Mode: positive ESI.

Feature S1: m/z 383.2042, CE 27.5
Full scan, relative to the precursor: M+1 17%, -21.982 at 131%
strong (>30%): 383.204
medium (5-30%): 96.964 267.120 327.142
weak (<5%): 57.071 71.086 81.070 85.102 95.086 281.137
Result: Mass differences fit C4H8 to 327.142. Assigned ions: 327.142 C14H24NaO7+, 281.137 C13H22NaO5+, 95.086 C7H11+, 57.071 C4H9+. Likely Tributyl citrate, CCCCOC(=O)CC(O)(CC(=O)OCCCC)C(=O)OCCCC (C18H32O7, [M+Na]+). Likely class: Carboxylic acids and derivatives. RT = 17.2 min.
Candidates for C18H32O7 [M+Na]+, with the chance of each: Tributyl citrate, CCCCOC(=O)CC(O)(CC(=O)OCCCC)C(=O)OCCCC: 0.87; tris(2-methylpropyl) 2-hydroxypropane-1,2,3-tricarboxylate, CC(C)COC(=O)CC(O)(CC(=O)OCC(C)C)C(=O)OCC(C)C: 0.06; other: 0.07

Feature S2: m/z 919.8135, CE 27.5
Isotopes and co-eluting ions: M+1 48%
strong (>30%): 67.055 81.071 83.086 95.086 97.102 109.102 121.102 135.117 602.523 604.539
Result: Best ion formula, uncertain: C57H108NO7+. What was isolated is the M+1 isotope of that ion. RT = 17.3 min

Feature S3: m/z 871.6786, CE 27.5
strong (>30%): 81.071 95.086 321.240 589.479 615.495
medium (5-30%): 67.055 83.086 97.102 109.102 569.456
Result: Peaks explained: 321.240 C18H34NaO3+, 109.102 C8H13+, 95.086 C7H11+, 83.086 C6H11+, 81.071 C6H9+, 67.055 C5H7+. Best ion formula, uncertain: C55H92NaO6+. Likely class: Glycerolipids. The spectrum may be mixed. RT = 17.2 min

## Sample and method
Organism or sample type: Homo sapiens
Acquired on: Thermo Q Exactive Orbitrap
Preparation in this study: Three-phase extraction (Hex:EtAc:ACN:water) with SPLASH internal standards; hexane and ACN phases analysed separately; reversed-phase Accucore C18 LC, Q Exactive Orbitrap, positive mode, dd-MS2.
Material: adipose tissue
Clinical group: healthy
Extract: hexane phase (neutral lipids)
Run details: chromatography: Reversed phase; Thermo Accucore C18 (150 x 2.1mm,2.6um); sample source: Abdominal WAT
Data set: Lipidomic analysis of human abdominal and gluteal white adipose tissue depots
